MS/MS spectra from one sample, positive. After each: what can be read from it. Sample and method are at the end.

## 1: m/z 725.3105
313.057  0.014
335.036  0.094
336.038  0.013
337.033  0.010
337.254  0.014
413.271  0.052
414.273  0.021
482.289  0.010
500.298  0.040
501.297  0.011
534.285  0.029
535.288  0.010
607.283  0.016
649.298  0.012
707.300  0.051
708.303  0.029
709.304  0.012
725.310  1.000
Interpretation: Tentative formulas, best first: C41H45N2O10+ 0.32. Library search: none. Retention time: 293 s.

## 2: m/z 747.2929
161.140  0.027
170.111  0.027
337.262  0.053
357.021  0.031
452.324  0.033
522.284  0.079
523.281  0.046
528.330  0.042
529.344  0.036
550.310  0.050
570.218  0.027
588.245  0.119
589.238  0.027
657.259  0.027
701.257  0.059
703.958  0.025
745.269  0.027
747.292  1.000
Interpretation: Neutral losses: C2H6O to 701.257. Low-mass fragments fit 161.140 C6H17N4O+. No formula scored well. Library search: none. Retention time: 294 s.

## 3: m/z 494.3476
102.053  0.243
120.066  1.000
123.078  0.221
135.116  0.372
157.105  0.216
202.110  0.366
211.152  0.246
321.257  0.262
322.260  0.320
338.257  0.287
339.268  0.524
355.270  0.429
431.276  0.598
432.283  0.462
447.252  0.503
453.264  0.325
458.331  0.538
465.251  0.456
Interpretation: [M+H]+ of C28H47NO6; a weak lead is Thr-UDCA, CC(O)C(NC(=O)CCC(C)C1CCC2C3C(O)CC4CC(O)CCC4(C)C3CCC12C)C(=O)O or something close to it. Retention time: 310 s.

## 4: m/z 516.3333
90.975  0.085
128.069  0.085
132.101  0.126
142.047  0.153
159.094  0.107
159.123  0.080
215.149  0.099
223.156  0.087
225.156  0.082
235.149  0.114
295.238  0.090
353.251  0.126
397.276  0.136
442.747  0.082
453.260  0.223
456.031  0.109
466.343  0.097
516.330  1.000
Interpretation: Ion formula probably C28H47NNaO6+. This scan alone may not settle the call. Retention time: 311 s.

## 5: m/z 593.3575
133.062  0.255 C4H9N2O3+
152.052  0.174
159.098  0.233
159.120  0.169
188.069  0.424
203.142  0.166 C9H19N2O3+
205.098  0.225 C11H13N2O2+
209.132  0.209
262.923  0.164
287.145  0.190 C21H19O+
291.216  0.153
335.238  1.000 C24H31O+
337.254  0.461
353.249  0.300 C24H33O2+
469.307  0.260 C28H41N2O4+
470.310  0.153 C32H40NO2+
552.326  0.147
557.339  0.188 C35H45N2O4+ loss of 2 H2O
Interpretation: Ion formula probably C35H49N2O6+. Retention time: 313 s.
Chance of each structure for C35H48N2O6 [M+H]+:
  CC(CCC(=O)NC(Cc1c[nH]c2ccccc12)C(=O)O)C1CCC2C3C(O)CC4CC(=O)CCC4(C)C3CC(O)C12C (in silico) (0.09)
  CC(CCC(=O)NC(Cc1c[nH]c2ccccc12)C(=O)O)C1CCC2C3C(=O)CC4CC(O)CCC4(C)C3CC(O)C12C (in silico) (0.06)
  none of these (0.85)

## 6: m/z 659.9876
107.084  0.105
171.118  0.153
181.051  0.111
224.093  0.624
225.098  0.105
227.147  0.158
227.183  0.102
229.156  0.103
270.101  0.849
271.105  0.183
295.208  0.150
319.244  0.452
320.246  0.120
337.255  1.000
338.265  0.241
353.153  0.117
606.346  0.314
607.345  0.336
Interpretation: No formula scored well. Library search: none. Retention time: 313 s.

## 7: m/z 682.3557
183.078  0.005 C11H12NaO+
227.105  0.010 C13H16NaO2+
246.075  0.012 C11H13NNaO4+
247.061  0.009
270.104  0.008
273.111  0.009 C14H18NaO4+
292.082  0.129
293.084  0.023
337.254  0.016
413.271  0.034
414.268  0.010 C25H36NO4+
431.276  0.016 C33H35+
610.342  0.011
664.345  0.055 C36H51NNaO9+ loss of H2O
665.348  0.020
682.356  1.000 precursor
Interpretation: [M+Na]+ of C36H53NO10; a weak lead is CC(=O)OCOc1ccc(CC(NC(=O)CCC(C)C2CCC3C4C(O)CC5CC(O)CCC5(C)C4CC(O)C23C)C(=O)O)cc1O or something close to it. This ion alone may not settle the call. Retention time: 317 s.

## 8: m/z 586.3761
136.076  0.362 C8H10NO+
137.079  0.130
179.072  0.247 C10H11O3+
187.009  0.123
196.099  1.000 C10H14NO3+
197.102  0.169
209.130  0.138
213.166  0.165 C16H21+
214.169  0.149
225.167  0.151 C17H21+
227.149  0.140
227.179  0.218
229.164  0.190
319.249  0.241 C17H35O5+
337.256  0.701 C24H33O+
532.348  0.201 C34H46NO4+ loss of 3 H2O
558.009  0.140
584.292  0.251
Interpretation: Likely formula C34H51NO7 ([M+H]+, ion C34H52NO7+). Retention time: 318 s.
Chance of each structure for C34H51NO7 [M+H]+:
  COC(=O)C(Cc1ccc(O)cc1)NC(=O)CCC(C)C1CCC2C3C(O)CC4CC(O)CCC4(C)C3CC(O)C12C (in silico) (0.10)
  CC(CCC(=O)O)C1CCC2C3C(O)CC4CC(OCCNC(=O)Cc5ccc(O)cc5)CCC4(C)C3CC(O)C12C (0.09)
  COc1ccc(CC(NC(=O)CCC(C)C2CCC3C4C(O)CC5CC(O)CCC5(C)C4CC(O)C23C)C(=O)O)cc1 (in silico) (0.08)
  none of these (0.73)

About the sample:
Instrument: maXis
Run details: run type: standard; material: synthetic conjugated bile acid mixture (bile acids CA, CDCA, DCA, HDCA, UDCA, muricholic acids with amino acids); method: maXis Q-ToF LC-MS/MS
Dataset: Synthetic Conjugated Bile Acid Mixtures qtof
